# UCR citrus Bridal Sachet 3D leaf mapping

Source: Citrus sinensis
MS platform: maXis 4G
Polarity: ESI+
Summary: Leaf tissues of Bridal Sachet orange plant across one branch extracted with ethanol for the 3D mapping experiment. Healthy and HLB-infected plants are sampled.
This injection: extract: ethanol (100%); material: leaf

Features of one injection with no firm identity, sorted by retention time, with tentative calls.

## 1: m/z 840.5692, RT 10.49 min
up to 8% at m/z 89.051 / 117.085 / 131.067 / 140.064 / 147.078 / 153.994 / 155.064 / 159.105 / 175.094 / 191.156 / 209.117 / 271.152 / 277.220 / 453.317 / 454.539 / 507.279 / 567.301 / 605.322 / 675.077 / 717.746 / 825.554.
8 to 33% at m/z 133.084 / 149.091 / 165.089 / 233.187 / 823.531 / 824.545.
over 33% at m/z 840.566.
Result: The ion is C42H82NO15+. A better scan would help confirm this. Estimated probability 0.92.
Peak formulas, by exact mass: m/z 133.084 C6H13O3+ | m/z 165.089 C10H13O2+ | m/z 209.117 C12H17O3+ | m/z 233.187 C16H25O+ | m/z 271.152 C14H23O5+ | m/z 507.279 C24H43O11+ | m/z 567.301 C26H47O13+ | m/z 823.531 C42H79O15+ (loss of NH3) | m/z 840.566 C42H82NO15+ precursor

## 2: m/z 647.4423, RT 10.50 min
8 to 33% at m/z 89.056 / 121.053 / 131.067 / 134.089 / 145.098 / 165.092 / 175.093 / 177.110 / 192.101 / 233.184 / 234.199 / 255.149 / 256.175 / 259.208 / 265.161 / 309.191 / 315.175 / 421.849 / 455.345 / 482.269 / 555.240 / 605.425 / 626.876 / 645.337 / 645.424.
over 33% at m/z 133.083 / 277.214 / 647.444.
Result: Best ion formula, uncertain: C34H63O11+. A better scan would help confirm this. Some main peaks are unassigned, so the spectrum may be mixed.

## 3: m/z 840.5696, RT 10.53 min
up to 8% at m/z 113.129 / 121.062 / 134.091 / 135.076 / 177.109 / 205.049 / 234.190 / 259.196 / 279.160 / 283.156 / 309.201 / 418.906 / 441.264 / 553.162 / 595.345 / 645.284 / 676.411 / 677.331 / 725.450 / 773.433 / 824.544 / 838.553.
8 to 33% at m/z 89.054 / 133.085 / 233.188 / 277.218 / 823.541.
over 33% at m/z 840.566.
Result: Best ion formula, uncertain: C42H82NO15+. A better scan would help confirm this. Estimated probability 0.78.
Peak formulas, by exact mass: m/z 133.085 C6H13O3+ | m/z 205.049 C11H9O4+ | m/z 233.188 C16H25O+ | m/z 277.218 C18H29O2+ | m/z 279.160 C16H23O4+ | m/z 676.411 C30H62NO15+ | m/z 823.541 C42H79O15+ (loss of NH3) | m/z 840.566 C42H82NO15+ precursor
Possible structures for C42H78O15 [M+NH4]+ (probability): Triton X-100.14, CC(C)(C)CC(C)(C)c1ccc(OCCOCCOCCOCCOCCOCCOCCOCCOCCOCCOCCOCCOCCOCCO)cc1 (0.10) | CCCCCCCCc1ccc(OCCOCCOCCOCCOCCOCCOCCOCCOCCOCCOCCOCCOCCOCCO)cc1 (0.06) | other (0.84)

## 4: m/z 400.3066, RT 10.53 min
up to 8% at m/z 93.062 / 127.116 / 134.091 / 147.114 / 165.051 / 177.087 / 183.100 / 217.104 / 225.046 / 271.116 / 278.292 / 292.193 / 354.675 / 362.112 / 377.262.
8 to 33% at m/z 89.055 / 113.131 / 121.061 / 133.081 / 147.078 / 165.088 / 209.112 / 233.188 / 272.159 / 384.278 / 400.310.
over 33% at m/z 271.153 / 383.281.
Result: Tentatively misoprostol, CCCCC(C)(O)CC=CC1C(O)CC(=O)C1CCCCCCC(=O)OC (C22H38O5, [M+NH4]+). Estimated probability 0.58.
Peak formulas, by exact mass: m/z 113.131 C8H17+ | m/z 183.100 C10H15O3+ | m/z 271.153 C14H23O5+ | m/z 383.281 C22H39O5+ (loss of NH3)
Possible structures for C22H38O5 [M+NH4]+ (probability): misoprostol, CCCCC(C)(O)CC=CC1C(O)CC(=O)C1CCCCCCC(=O)OC (0.58) | other (0.42)

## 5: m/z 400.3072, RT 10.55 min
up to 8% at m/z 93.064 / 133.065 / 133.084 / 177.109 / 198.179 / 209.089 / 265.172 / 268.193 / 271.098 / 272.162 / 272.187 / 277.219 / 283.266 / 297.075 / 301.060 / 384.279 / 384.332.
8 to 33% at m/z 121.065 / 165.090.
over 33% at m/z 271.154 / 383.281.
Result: Tentatively Triton X-45(n=4), CC(C)(C)CC(C)(C)c1ccc(OCCOCCOCCOCCO)cc1 (C22H38O5, [M+NH4]+). Likely class: Benzene and substituted derivatives. Estimated probability 0.66.
Peak formulas, by exact mass: m/z 121.065 C8H9O+ | m/z 165.090 C10H13O2+ | m/z 271.154 C14H23O5+ | m/z 272.187 C14H26NO4+ | m/z 383.281 C22H39O5+ (loss of NH3)
Possible structures for C22H38O5 [M+NH4]+ (probability): Triton X-45(n=4), CC(C)(C)CC(C)(C)c1ccc(OCCOCCOCCOCCO)cc1 (0.66) | CCCCCC(C)(C)c1ccc(OCCOCCOCCOCCO)cc1 (0.03) | other (0.31)

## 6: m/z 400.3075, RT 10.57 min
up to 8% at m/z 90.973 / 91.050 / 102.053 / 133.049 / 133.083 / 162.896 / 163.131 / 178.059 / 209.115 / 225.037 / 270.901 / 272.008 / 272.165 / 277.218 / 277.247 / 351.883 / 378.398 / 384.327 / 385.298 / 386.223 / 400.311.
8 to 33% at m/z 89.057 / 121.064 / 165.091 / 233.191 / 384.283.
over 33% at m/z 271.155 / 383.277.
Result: Tentatively Triton X-45(n=4), CC(C)(C)CC(C)(C)c1ccc(OCCOCCOCCOCCO)cc1 (C22H38O5, [M+NH4]+). Likely class: Benzene and substituted derivatives. Estimated probability 0.68.
Peak formulas, by exact mass: m/z 121.064 C8H9O+ | m/z 133.049 C5H9O4+ | m/z 165.091 C10H13O2+ | m/z 209.115 C12H17O3+ | m/z 271.155 C14H23O5+ | m/z 383.277 C22H39O5+ (loss of NH3)
Possible structures for C22H38O5 [M+NH4]+ (probability): Triton X-45(n=4), CC(C)(C)CC(C)(C)c1ccc(OCCOCCOCCOCCO)cc1 (0.68) | other (0.32)

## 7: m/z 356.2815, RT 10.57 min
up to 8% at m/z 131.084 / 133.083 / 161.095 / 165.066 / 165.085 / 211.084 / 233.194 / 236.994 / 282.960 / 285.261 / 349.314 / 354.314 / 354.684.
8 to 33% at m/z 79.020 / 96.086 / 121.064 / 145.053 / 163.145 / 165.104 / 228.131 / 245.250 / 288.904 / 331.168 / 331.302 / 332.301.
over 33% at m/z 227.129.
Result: Likely CC(C)(C)CC(C)(C)c1ccc(OCCOCCOCCO)cc1 (C20H34O4, [M+NH4]+). Likely class: Benzene and substituted derivatives. A better scan would help confirm this. Estimated probability 0.71.
Peak formulas, by exact mass: m/z 121.064 C8H9O+ | m/z 131.084 C10H11+ | m/z 161.095 C11H13O+ | m/z 227.129 C12H19O4+ from *c1ccc(OCCOCCOCCO)cc1
Possible structures for C20H34O4 [M+NH4]+ (probability): CC(C)(C)CC(C)(C)c1ccc(OCCOCCOCCO)cc1 (0.71) | other (0.29)

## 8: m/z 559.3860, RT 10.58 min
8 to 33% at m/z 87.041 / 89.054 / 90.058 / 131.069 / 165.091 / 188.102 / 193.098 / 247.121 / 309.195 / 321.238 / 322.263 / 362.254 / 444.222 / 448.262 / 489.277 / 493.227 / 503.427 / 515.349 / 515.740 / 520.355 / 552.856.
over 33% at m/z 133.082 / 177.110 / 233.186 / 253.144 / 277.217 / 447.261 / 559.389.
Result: Best ion formula, uncertain: C30H55O9+. A better scan would help confirm this. Some main peaks are unassigned, so the spectrum may be mixed.

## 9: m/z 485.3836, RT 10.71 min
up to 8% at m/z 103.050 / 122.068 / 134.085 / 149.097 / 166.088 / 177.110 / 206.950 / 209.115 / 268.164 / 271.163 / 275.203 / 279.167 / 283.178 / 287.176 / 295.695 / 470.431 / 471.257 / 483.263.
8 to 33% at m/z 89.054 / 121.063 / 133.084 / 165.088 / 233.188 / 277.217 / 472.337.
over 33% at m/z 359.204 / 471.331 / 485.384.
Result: The ion is C26H54NaO6+. This ion alone may not settle the call. Some main peaks are unassigned, so the spectrum may be mixed.

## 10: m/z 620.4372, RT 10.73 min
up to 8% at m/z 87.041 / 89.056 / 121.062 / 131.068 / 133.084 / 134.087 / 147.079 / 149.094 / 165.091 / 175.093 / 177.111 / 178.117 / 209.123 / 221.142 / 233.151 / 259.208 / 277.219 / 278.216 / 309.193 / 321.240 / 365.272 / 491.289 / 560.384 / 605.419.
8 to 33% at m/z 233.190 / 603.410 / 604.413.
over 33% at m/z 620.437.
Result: Tentatively Igepal CA, CC(C)(C)CC(C)(C)c1ccc(OCCOCCOCCOCCOCCOCCOCCOCCOCCO)cc1 (C32H58O10, [M+NH4]+). Estimated probability 0.58.
Peak formulas, by exact mass: m/z 133.084 C6H13O3+ | m/z 147.079 C10H11O+ | m/z 165.091 C10H13O2+ | m/z 177.111 C8H17O4+ | m/z 233.190 C16H25O+ | m/z 321.240 C20H33O3+ | m/z 603.410 C32H59O10+ (loss of NH3) | m/z 620.437 C32H62NO10+ precursor
Possible structures for C32H58O10 [M+NH4]+ (probability): Igepal CA, CC(C)(C)CC(C)(C)c1ccc(OCCOCCOCCOCCOCCOCCOCCOCCOCCO)cc1 (0.58) | CCCCCCCCc1ccc(OCCOCCOCCOCCOCCOCCOCCOCCOCCO)cc1 (0.13) | other (0.29)

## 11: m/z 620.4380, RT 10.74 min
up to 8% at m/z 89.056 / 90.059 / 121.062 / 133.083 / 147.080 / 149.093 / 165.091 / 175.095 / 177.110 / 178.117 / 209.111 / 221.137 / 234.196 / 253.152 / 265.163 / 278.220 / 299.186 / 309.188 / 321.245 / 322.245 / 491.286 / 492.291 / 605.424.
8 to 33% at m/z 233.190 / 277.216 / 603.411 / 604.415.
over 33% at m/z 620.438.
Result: Tentatively Igepal CA, CC(C)(C)CC(C)(C)c1ccc(OCCOCCOCCOCCOCCOCCOCCOCCOCCO)cc1 (C32H58O10, [M+NH4]+). Likely class: Benzene and substituted derivatives. Estimated probability 0.59.
Peak formulas, by exact mass: m/z 147.080 C10H11O+ | m/z 165.091 C10H13O2+ | m/z 177.110 C8H17O4+ | m/z 221.137 C10H21O5+ | m/z 233.190 C16H25O+ | m/z 265.163 C12H25O6+ | m/z 277.216 C18H29O2+ | m/z 299.186 C16H27O5+ | m/z 491.286 C24H43O10+ | m/z 603.411 C32H59O10+ (loss of NH3) | m/z 620.438 C32H62NO10+ precursor
Possible structures for C32H58O10 [M+NH4]+ (probability): Igepal CA, CC(C)(C)CC(C)(C)c1ccc(OCCOCCOCCOCCOCCOCCOCCOCCOCCO)cc1 (0.59) | CCCCCCCCc1ccc(OCCOCCOCCOCCOCCOCCOCCOCCOCCO)cc1 (0.13) | other (0.28)

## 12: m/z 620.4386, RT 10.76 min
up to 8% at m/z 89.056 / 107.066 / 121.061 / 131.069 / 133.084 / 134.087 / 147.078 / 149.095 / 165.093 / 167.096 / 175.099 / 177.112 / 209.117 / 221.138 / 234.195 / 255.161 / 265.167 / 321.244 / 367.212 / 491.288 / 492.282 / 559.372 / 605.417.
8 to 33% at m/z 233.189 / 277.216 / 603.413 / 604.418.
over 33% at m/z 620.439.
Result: Tentatively Igepal CA, CC(C)(C)CC(C)(C)c1ccc(OCCOCCOCCOCCOCCOCCOCCOCCOCCO)cc1 (C32H58O10, [M+NH4]+). Estimated probability 0.59.
Peak formulas, by exact mass: m/z 131.069 C6H11O3+ | m/z 133.084 C6H13O3+ | m/z 149.095 C10H13O+ | m/z 177.112 C8H17O4+ | m/z 209.117 C12H17O3+ | m/z 221.138 C10H21O5+ | m/z 233.189 C16H25O+ | m/z 277.216 C18H29O2+ | m/z 492.282 C23H42NO10+ | m/z 603.413 C32H59O10+ (loss of NH3) | m/z 620.439 C32H62NO10+ precursor
Possible structures for C32H58O10 [M+NH4]+ (probability): Igepal CA, CC(C)(C)CC(C)(C)c1ccc(OCCOCCOCCOCCOCCOCCOCCOCCOCCO)cc1 (0.59) | CCCCCCCCc1ccc(OCCOCCOCCOCCOCCOCCOCCOCCOCCO)cc1 (0.13) | other (0.28)

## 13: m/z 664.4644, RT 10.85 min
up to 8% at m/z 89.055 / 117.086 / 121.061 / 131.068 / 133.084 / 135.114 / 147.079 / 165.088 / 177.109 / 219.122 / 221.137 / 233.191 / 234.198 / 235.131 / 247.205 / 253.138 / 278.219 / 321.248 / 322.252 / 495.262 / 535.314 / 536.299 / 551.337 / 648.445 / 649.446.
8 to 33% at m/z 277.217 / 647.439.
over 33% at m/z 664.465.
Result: Tentatively Oxtoxynol-10, CC(C)(C)CC(C)(C)c1ccc(OCCOCCOCCOCCOCCOCCOCCOCCOCCOCCO)cc1 (C34H62O11, [M+NH4]+). Likely class: Benzene and substituted derivatives. Estimated probability 0.59.
Peak formulas, by exact mass: m/z 133.084 C6H13O3+ | m/z 147.079 C10H11O+ | m/z 219.122 C10H19O5+ | m/z 221.137 C10H21O5+ | m/z 233.191 C16H25O+ | m/z 235.131 C14H19O3+ | m/z 247.205 C17H27O+ | m/z 277.217 C18H29O2+ | m/z 322.252 C23H32N+ | m/z 535.314 C26H47O11+ | m/z 551.337 C27H51O11+ | m/z 647.439 C34H63O11+ (loss of NH3) | m/z 664.465 C34H66NO11+ precursor
Possible structures for C34H62O11 [M+NH4]+ (probability): Oxtoxynol-10, CC(C)(C)CC(C)(C)c1ccc(OCCOCCOCCOCCOCCOCCOCCOCCOCCOCCO)cc1 (0.59) | CCCCCCCCc1ccc(OCCOCCOCCOCCOCCOCCOCCOCCOCCOCCO)cc1 (0.10) | CCCCCC(C)(C)c1ccc(OCCOCCOCCOCCOCCOCCOCCOCCOCCOCCO)cc1 (0.04) | other (0.27)

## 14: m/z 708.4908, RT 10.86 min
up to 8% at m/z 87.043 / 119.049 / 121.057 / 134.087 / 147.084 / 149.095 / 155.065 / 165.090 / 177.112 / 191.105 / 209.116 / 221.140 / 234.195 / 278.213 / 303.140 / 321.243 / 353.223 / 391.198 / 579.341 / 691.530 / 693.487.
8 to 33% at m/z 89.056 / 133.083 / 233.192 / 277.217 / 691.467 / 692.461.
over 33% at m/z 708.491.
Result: The ion is C36H70NO12+. Estimated probability 0.95.
Peak formulas, by exact mass: m/z 87.043 C4H7O2+ | m/z 119.049 C8H7O+ | m/z 149.095 C10H13O+ | m/z 165.090 C10H13O2+ | m/z 177.112 C8H17O4+ | m/z 191.105 C12H15O2+ | m/z 209.116 C12H17O3+ | m/z 277.217 C18H29O2+ | m/z 278.213 C17H28NO2+ | m/z 303.140 C21H19O2+ | m/z 321.243 C20H33O3+ | m/z 353.223 C27H29+ | m/z 391.198 C18H31O9+ | m/z 579.341 C28H51O12+ | m/z 691.467 C36H67O12+ (loss of NH3) | m/z 692.461 C35H66NO12+ (loss of CH4) | m/z 708.491 C36H70NO12+ precursor

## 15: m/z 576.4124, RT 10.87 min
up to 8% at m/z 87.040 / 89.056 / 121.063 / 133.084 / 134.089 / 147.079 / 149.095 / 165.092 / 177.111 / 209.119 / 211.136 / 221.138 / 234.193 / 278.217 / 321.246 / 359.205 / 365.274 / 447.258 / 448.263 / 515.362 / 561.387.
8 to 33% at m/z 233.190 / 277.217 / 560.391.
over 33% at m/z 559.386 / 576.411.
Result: Likely Anapoe-X-114, CC(C)(C)CC(C)(C)c1ccc(OCCOCCOCCOCCOCCOCCOCCOCCO)cc1 (C30H54O9, [M+NH4]+). Likely class: Benzene and substituted derivatives. Estimated probability 0.74.
Peak formulas, by exact mass: m/z 121.063 C8H9O+ | m/z 147.079 C10H11O+ | m/z 165.092 C10H13O2+ | m/z 177.111 C8H17O4+ from *CCOCCOCCOCCO | m/z 221.138 C10H21O5+ from *CCOCCOCCOCCOCCO | m/z 233.190 C16H25O+ from *CCOc1ccc(C(C)(C)CC(C)(C)C)cc1 | m/z 277.217 C18H29O2+ from *CCOCCOc1ccc(C(C)(C)CC(C)(C)C)cc1 | m/z 447.258 C22H39O9+ from *c1ccc(OCCOCCOCCOCCOCCOCCOCCOCCO)cc1 | m/z 559.386 C30H55O9+ (loss of NH3) | m/z 576.411 C30H58NO9+ precursor
Possible structures for C30H54O9 [M+NH4]+ (probability): Anapoe-X-114, CC(C)(C)CC(C)(C)c1ccc(OCCOCCOCCOCCOCCOCCOCCOCCO)cc1 (0.74) | CCCCCCCCc1ccc(OCCOCCOCCOCCOCCOCCOCCOCCO)cc1 (0.04) | other (0.22)

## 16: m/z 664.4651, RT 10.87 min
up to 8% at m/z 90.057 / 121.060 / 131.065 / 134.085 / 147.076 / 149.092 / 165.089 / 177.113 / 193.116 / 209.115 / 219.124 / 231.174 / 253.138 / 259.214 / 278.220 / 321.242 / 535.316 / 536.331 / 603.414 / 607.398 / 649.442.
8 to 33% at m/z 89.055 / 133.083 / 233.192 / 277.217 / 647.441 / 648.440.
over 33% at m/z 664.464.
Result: The ion is C34H66NO11+. A better scan would help confirm this.

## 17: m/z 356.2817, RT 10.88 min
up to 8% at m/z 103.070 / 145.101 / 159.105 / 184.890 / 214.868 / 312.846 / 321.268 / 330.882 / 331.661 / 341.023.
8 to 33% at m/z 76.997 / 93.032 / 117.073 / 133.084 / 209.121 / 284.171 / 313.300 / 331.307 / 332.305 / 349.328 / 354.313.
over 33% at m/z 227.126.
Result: Best ion formula, uncertain: C20H38NO4+. A better scan would help confirm this. Estimated probability 0.84.
Peak formulas, by exact mass: m/z 93.032 C6H5O+ | m/z 145.101 C11H13+ | m/z 227.126 C12H19O4+

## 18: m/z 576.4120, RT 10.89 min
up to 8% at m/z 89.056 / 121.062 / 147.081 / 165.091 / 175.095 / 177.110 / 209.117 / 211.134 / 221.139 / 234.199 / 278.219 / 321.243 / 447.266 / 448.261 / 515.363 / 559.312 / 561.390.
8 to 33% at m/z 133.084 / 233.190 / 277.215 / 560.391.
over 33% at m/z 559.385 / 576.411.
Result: Likely Anapoe-X-114, CC(C)(C)CC(C)(C)c1ccc(OCCOCCOCCOCCOCCOCCOCCOCCO)cc1 (C30H54O9, [M+NH4]+). Estimated probability 0.74.
Peak formulas, by exact mass: m/z 133.084 C6H13O3+ from *CCOCCOCCO | m/z 165.091 C10H13O2+ | m/z 177.110 C8H17O4+ from *CCOCCOCCOCCO | m/z 209.117 C12H17O3+ | m/z 221.139 C10H21O5+ from *CCOCCOCCOCCOCCO | m/z 233.190 C16H25O+ from *CCOc1ccc(C(C)(C)CC(C)(C)C)cc1 | m/z 277.215 C18H29O2+ from *CCOCCOc1ccc(C(C)(C)CC(C)(C)C)cc1 | m/z 559.385 C30H55O9+ (loss of NH3) | m/z 576.411 C30H58NO9+ precursor
Possible structures for C30H54O9 [M+NH4]+ (probability): Anapoe-X-114, CC(C)(C)CC(C)(C)c1ccc(OCCOCCOCCOCCOCCOCCOCCOCCO)cc1 (0.74) | CCCCCCCCc1ccc(OCCOCCOCCOCCOCCOCCOCCOCCO)cc1 (0.04) | other (0.22)

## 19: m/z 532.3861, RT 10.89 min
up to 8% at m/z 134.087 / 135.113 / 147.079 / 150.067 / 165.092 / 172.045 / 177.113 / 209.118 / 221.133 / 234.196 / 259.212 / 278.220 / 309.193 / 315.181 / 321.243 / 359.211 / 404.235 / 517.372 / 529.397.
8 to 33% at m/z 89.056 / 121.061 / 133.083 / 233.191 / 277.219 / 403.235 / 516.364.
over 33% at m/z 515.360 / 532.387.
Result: Likely CC(C)(C)CC(C)(C)c1ccc(OCCOCCOCCOCCOCCOCCOCCO)cc1 (C28H50O8, [M+NH4]+). Estimated probability 0.76.
Peak formulas, by exact mass: m/z 147.079 C10H11O+ | m/z 209.118 C12H17O3+ | m/z 233.191 C16H25O+ from *CCOc1ccc(C(C)(C)CC(C)(C)C)cc1 | m/z 403.235 C20H35O8+ from *c1ccc(OCCOCCOCCOCCOCCOCCOCCO)cc1 | m/z 515.360 C28H51O8+ (loss of NH3) | m/z 532.387 C28H54NO8+ precursor
Possible structures for C28H50O8 [M+NH4]+ (probability): CC(C)(C)CC(C)(C)c1ccc(OCCOCCOCCOCCOCCOCCOCCO)cc1 (0.76) | CCCCCC(C)(C)c1ccc(OCCOCCOCCOCCOCCOCCOCCO)cc1 (0.04) | other (0.20)
